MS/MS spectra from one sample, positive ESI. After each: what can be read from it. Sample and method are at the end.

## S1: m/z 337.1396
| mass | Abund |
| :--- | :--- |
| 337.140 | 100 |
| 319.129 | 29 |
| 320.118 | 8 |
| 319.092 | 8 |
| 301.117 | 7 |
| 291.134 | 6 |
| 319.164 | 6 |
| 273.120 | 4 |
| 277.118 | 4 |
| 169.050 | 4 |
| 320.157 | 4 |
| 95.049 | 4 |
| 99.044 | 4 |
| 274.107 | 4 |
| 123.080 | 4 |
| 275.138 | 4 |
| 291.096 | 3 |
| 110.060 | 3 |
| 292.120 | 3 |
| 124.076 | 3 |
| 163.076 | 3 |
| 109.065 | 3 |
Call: Ion formula C16H21N2O6+; adduct and structure open. A better scan would help confirm this. RT = 110 s.
Peak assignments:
  337.140 = C16H21N2O6+ (precursor)
  319.129 = C16H19N2O5+
  291.134 = C15H19N2O4+
  277.118 = C14H17N2O4+
  274.107 = C15H16NO4+
  169.050 = C8H9O4+
  163.076 = C10H11O2+
  124.076 = C7H10NO+
  123.080 = C8H11O+
  110.060 = C6H8NO+
  109.065 = C7H9O+
  99.044 = C5H7O2+
  95.049 = C6H7O+

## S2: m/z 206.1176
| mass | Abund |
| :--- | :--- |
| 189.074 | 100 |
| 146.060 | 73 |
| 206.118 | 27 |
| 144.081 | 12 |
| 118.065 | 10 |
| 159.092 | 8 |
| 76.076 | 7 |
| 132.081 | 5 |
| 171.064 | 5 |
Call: Ion formula probably C12H16NO2+. RT = 93 s

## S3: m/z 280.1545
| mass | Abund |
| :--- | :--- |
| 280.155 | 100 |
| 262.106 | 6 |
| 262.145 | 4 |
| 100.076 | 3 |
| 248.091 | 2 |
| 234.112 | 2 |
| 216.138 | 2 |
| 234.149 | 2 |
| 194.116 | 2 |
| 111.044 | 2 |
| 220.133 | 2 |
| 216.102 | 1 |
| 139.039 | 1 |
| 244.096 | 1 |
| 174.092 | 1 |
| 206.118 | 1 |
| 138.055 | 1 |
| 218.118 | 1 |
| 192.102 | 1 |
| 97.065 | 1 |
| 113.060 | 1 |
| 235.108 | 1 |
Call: Ion formula probably C15H22NO4+. RT = 91 s.
Peak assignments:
  280.155 = C15H22NO4+ (precursor)
  262.145 = C15H20NO3+
  234.149 = C14H20NO2+
  234.112 = C13H16NO3+
  220.133 = C13H18NO2+
  218.118 = C13H16NO2+
  216.138 = C14H18NO+
  216.102 = C13H14NO2+
  206.118 = C12H16NO2+
  192.102 = C11H14NO2+
  174.092 = C11H12NO+
  139.039 = C7H7O3+
  138.055 = C7H8NO2+
  113.060 = C6H9O2+
  111.044 = C6H7O2+
  100.076 = C5H10NO+
  97.065 = C6H9O+

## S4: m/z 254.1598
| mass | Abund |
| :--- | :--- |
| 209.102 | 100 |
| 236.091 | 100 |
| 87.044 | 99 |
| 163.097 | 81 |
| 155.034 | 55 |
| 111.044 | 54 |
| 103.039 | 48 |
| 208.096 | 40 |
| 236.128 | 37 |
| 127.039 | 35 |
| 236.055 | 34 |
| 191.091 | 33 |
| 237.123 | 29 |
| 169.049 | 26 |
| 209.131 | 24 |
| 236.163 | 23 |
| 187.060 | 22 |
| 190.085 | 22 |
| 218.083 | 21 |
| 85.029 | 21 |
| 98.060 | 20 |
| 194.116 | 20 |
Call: C10H24NO6+; most likely C10H20O6 as [M+NH4]+. No structure assigned. A better scan would help confirm this. RT = 114 s.
Peak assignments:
  209.102 = C8H17O6+
  191.091 = C8H15O5+
  163.097 = C7H15O4+
  127.039 = C6H7O3+
  111.044 = C6H7O2+
  103.039 = C4H7O3+
  87.044 = C4H7O2+
  85.029 = C4H5O2+

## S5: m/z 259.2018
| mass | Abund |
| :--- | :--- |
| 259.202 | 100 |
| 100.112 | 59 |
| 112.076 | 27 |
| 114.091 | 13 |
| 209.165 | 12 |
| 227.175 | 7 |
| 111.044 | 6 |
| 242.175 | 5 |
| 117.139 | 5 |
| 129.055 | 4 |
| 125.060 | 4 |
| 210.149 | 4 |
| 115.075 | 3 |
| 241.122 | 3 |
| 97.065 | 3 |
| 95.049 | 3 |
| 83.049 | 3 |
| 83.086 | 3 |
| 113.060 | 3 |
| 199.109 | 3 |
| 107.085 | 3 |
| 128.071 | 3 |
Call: Tentatively 7-(6-aminohexylamino)-7-oxoheptanoic acid, NCCCCCCNC(=O)CCCCCC(=O)O or a related isomer (C13H26N2O3, [M+H]+). Likely class: Fatty Acyls. RT = 94 s.
Structure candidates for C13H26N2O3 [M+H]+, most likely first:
  7-(6-aminohexylamino)-7-oxoheptanoic acid, NCCCCCCNC(=O)CCCCCC(=O)O (0.27)
  methyl 6-(6-aminohexylamino)-6-oxohexanoate, COC(=O)CCCCC(=O)NCCCCCCN (0.03)
  other (0.70)
Peak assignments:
  259.202 = C13H27N2O3+ (precursor)
  242.175 = C13H24NO3+
  227.175 = C12H23N2O2+
  210.149 = C12H20NO2+
  209.165 = C12H21N2O+
  129.055 = C6H9O3+
  128.071 = C6H10NO2+
  125.060 = C7H9O2+
  117.139 = C6H17N2+
  115.075 = C6H11O2+
  114.091 = C6H12NO+
  113.060 = C6H9O2+
  112.076 = C6H10NO+
  111.044 = C6H7O2+
  107.085 = C8H11+
  100.112 = C6H14N+
  97.065 = C6H9O+
  95.049 = C6H7O+
  83.086 = C6H11+
  83.049 = C5H7O+

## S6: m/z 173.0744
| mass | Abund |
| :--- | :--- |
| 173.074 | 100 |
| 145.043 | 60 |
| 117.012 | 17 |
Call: C7H13N2OS+; most likely C7H12N2OS as [M+H]+. No structure assigned. RT = 114 s.
Peak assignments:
  173.074 = C7H13N2OS+ (precursor)
  145.043 = C5H9N2OS+
  117.012 = C3H5N2OS+

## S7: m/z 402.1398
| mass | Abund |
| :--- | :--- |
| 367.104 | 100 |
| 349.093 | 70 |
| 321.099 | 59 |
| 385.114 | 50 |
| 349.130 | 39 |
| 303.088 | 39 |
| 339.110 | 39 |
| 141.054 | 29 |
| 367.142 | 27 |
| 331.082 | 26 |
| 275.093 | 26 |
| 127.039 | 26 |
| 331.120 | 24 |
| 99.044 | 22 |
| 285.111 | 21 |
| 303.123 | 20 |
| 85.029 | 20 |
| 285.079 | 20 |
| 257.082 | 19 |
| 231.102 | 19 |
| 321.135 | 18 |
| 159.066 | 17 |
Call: C17H24NO10+; most likely C17H20O10 as [M+NH4]+. No structure assigned. RT = 106 s

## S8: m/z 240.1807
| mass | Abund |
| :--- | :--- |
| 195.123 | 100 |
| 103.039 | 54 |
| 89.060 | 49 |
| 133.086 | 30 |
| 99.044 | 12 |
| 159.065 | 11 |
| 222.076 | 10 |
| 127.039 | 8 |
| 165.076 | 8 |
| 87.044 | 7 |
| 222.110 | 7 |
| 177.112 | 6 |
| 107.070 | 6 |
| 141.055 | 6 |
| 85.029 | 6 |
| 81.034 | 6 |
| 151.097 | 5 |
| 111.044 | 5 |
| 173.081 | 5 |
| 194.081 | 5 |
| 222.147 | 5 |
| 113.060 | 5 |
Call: C10H26NO5+; most likely C10H22O5 as [M+NH4]+. No structure assigned. Likely class: Organooxygen compounds. RT = 102 s.
Structure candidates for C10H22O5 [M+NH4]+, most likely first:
  3,6,9,12-Tetraoxatetradecan-1-ol, CCOCCOCCOCCOCCO (0.43)
  other (0.57)
Peak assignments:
  195.123 = C8H19O5+
  177.112 = C8H17O4+
  151.097 = C6H15O4+
  113.060 = C6H9O2+
  111.044 = C6H7O2+
  107.070 = C4H11O3+
  103.039 = C4H7O3+
  99.044 = C5H7O2+
  89.060 = C4H9O2+
  87.044 = C4H7O2+
  85.029 = C4H5O2+
  81.034 = C5H5O+

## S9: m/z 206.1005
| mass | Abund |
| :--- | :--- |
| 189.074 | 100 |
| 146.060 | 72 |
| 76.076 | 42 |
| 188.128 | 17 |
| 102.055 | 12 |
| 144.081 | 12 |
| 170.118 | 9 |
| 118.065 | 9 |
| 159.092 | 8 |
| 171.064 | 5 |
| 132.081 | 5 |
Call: Losses from the precursor: NH3 to 189.074. Low-mass fragments fit 144.081 C10H10N+, 118.065 C8H8N+, 102.055 C4H8NO2+, 76.076 C3H10NO+. No confident formula. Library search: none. RT = 110 s

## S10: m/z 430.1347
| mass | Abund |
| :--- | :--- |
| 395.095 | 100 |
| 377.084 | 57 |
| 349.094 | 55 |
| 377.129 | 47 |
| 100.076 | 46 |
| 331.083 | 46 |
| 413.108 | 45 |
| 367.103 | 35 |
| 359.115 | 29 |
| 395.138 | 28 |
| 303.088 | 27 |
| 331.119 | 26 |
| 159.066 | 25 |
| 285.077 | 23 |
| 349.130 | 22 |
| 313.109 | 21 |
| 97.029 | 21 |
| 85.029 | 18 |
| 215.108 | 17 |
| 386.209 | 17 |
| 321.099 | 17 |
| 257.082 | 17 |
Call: Ion formula C18H24NO11+; adduct and structure open. RT = 91 s

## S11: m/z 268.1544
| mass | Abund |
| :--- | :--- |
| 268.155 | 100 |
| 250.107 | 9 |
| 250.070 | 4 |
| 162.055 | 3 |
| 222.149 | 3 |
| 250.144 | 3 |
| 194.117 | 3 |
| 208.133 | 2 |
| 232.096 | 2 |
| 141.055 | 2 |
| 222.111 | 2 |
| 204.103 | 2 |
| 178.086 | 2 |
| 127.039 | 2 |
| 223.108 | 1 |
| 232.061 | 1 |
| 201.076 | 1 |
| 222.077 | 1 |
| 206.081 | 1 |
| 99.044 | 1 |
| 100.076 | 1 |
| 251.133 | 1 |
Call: Ion formula probably C14H22NO4+. RT = 99 s.
Peak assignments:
  268.155 = C14H22NO4+ (precursor)
  250.144 = C14H20NO3+
  222.149 = C13H20NO2+
  208.133 = C12H18NO2+
  206.081 = C11H12NO3+
  204.103 = C12H14NO2+
  194.117 = C11H16NO2+
  178.086 = C10H12NO2+
  141.055 = C7H9O3+
  127.039 = C6H7O3+
  100.076 = C5H10NO+
  99.044 = C5H7O2+

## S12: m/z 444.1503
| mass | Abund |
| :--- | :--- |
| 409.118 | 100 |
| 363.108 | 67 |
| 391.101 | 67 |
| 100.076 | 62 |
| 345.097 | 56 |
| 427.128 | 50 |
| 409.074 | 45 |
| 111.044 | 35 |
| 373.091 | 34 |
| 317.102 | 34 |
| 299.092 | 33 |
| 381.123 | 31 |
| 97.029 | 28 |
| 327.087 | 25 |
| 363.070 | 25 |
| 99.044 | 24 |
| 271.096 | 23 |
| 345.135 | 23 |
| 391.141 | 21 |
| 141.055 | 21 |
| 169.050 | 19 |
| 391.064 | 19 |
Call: Ion formula C19H26NO11+; adduct and structure open. RT = 94 s.
Peak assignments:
  363.108 = C18H19O8+
  345.097 = C18H17O7+
  327.087 = C18H15O6+
  317.102 = C17H17O6+
  299.092 = C17H15O5+
  271.096 = C16H15O4+
  169.050 = C8H9O4+
  141.055 = C7H9O3+
  111.044 = C6H7O2+
  99.044 = C5H7O2+
  97.029 = C5H5O2+

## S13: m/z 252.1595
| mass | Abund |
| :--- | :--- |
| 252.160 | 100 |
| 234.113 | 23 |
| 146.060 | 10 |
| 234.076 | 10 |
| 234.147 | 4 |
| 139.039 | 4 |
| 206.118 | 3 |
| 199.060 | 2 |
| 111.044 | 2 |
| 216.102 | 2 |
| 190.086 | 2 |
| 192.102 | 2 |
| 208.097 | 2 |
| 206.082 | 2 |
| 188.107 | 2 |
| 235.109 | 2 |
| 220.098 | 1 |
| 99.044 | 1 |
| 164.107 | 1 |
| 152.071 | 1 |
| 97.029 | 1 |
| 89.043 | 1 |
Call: Ion formula probably C14H22NO3+. A better scan would help confirm this. RT = 94 s

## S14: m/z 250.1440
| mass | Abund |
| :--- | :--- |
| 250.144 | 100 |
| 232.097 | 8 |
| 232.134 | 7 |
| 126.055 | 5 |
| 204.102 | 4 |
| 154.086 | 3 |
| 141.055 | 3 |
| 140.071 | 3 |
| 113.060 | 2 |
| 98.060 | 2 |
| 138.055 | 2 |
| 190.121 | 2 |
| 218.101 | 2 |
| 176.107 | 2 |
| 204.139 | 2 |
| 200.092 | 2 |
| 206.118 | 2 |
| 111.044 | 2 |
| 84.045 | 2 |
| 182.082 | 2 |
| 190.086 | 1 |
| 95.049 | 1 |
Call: Ion formula C14H20NO3+; adduct and structure open. RT = 95 s.
Peak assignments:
  250.144 = C14H20NO3+ (precursor)
  232.134 = C14H18NO2+
  206.118 = C12H16NO2+
  204.139 = C13H18NO+
  204.102 = C12H14NO2+
  190.086 = C11H12NO2+
  182.082 = C9H12NO3+
  176.107 = C11H14NO+
  154.086 = C8H12NO2+
  141.055 = C7H9O3+
  140.071 = C7H10NO2+
  138.055 = C7H8NO2+
  126.055 = C6H8NO2+
  113.060 = C6H9O2+
  111.044 = C6H7O2+
  98.060 = C5H8NO+
  95.049 = C6H7O+
  84.045 = C4H6NO+

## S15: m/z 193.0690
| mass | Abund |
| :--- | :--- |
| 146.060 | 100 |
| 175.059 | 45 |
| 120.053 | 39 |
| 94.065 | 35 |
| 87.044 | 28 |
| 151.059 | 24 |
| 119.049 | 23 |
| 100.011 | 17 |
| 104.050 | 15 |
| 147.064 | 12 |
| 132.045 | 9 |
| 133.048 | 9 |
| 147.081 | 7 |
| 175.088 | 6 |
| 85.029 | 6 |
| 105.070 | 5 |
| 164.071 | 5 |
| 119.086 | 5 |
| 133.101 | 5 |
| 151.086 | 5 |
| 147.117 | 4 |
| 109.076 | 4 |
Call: C10H10NO3+; most likely C10H9NO3 as [M+H]+. No structure assigned. What was isolated is the M+1 isotope of that ion. RT = 96 s

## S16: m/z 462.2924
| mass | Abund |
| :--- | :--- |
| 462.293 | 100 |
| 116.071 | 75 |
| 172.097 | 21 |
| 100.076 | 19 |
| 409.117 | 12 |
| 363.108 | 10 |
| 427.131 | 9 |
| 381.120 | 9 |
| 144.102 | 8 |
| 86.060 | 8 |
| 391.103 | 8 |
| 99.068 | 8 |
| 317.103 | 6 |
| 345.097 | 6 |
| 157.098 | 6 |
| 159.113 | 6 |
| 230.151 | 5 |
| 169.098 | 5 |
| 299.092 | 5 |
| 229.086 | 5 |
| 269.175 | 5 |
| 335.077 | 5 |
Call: Low-mass fragments fit 172.097 C8H14NO3+, 169.098 C8H13N2O2+, 159.113 C7H15N2O2+, 157.098 C7H13N2O2+, 144.102 C7H14NO2+, 116.071 C5H10NO2+, 100.076 C5H10NO+, 86.060 C4H8NO+. No confident formula. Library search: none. RT = 100 s

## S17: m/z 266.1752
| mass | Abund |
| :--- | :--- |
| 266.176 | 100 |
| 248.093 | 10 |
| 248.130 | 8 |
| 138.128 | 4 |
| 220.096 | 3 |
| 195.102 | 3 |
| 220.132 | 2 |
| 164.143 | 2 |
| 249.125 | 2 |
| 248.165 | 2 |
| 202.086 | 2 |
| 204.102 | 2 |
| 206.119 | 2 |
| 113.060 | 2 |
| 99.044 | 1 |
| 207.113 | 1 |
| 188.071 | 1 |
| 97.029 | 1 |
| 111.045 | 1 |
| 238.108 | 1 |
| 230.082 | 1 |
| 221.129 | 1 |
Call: Ion formula probably C15H24NO3+. RT = 109 s

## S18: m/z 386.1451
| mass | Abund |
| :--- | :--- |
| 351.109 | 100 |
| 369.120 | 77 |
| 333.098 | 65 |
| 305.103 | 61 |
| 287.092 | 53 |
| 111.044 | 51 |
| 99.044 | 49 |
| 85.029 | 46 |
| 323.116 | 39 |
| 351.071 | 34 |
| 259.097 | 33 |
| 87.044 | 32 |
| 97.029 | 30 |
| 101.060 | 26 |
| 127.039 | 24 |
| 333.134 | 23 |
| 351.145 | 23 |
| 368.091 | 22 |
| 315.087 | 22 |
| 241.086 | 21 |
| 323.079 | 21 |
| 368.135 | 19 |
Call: C17H24NO9+; most likely C17H20O9 as [M+NH4]+. No structure assigned. RT = 103 s.
Peak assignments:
  368.135 = C17H22NO8+
  333.098 = C17H17O7+
  315.087 = C17H15O6+
  305.103 = C16H17O6+
  287.092 = C16H15O5+
  259.097 = C15H15O4+
  241.086 = C15H13O3+
  127.039 = C6H7O3+
  111.044 = C6H7O2+
  101.060 = C5H9O2+
  99.044 = C5H7O2+
  97.029 = C5H5O2+
  87.044 = C4H7O2+
  85.029 = C4H5O2+

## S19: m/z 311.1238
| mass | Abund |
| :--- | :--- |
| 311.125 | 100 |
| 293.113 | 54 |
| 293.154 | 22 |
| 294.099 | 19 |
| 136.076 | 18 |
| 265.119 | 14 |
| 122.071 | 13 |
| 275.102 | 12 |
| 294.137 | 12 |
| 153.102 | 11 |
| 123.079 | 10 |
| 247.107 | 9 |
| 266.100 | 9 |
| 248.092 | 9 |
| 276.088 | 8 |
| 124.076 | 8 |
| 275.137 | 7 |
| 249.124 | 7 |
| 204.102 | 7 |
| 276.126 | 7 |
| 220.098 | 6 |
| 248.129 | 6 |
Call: C14H19N2O6+; most likely C14H18N2O6 as [M+H]+. No structure assigned. RT = 104 s.
Peak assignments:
  311.125 = C14H19N2O6+ (precursor)
  293.113 = C14H17N2O5+
  276.088 = C14H14NO5+
  265.119 = C13H17N2O4+
  249.124 = C13H17N2O3+
  248.092 = C13H14NO4+
  247.107 = C13H15N2O3+
  220.098 = C12H14NO3+
  204.102 = C12H14NO2+
  153.102 = C8H13N2O+
  136.076 = C8H10NO+
  124.076 = C7H10NO+

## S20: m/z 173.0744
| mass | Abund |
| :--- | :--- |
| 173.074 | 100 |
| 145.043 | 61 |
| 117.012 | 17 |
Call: C7H13N2OS+; most likely C7H12N2OS as [M+H]+. No structure assigned. RT = 108 s.
Peak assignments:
  173.074 = C7H13N2OS+ (precursor)
  145.043 = C5H9N2OS+
  117.012 = C3H5N2OS+

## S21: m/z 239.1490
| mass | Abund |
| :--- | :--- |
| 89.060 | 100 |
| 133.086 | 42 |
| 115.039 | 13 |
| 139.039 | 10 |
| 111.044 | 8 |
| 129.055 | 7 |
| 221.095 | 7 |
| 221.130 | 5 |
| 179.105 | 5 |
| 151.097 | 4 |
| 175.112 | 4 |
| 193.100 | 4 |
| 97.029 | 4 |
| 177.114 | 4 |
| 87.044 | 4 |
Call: Tentative formulas, best first: C10H23O6+ (59% of fragment height). The first would be C10H22O6 as [M+H]+. Assuming C10H23O6+: fragments: 151.097 C6H15O4+, 133.086 C6H13O3+, 129.055 C6H9O3+, 115.039 C5H7O3+, 111.044 C6H7O2+, 97.029 C5H5O2+, 89.060 C4H9O2+, 87.044 C4H7O2+. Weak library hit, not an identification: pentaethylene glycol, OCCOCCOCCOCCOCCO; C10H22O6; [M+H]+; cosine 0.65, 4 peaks. RT = 110 s

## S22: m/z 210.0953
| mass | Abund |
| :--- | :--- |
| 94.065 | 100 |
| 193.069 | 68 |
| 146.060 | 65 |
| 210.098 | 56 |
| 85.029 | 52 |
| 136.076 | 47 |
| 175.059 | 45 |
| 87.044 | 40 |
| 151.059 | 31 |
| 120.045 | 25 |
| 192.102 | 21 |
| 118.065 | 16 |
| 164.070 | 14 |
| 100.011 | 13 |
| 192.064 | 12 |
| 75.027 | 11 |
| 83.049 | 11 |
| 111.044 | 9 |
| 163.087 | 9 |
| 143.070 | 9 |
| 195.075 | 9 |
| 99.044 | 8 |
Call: [M+H]+ of C10H12N2O3, probably Kynurenine, Nc1ccccc1C(=O)CC(N)C(=O)O. Likely class: Organooxygen compounds. What was isolated is the M+1 isotope of that ion. RT = 100 s

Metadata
Source given for the study: environmental samples
MS platform: Q Exactive
Study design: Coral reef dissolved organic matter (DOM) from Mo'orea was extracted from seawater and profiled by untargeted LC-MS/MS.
Method: Q Exactive LC-MS/MS, PPL extract
Setting: coral reef, Mo'orea
Material: seawater DOM (PPL extract)
Project: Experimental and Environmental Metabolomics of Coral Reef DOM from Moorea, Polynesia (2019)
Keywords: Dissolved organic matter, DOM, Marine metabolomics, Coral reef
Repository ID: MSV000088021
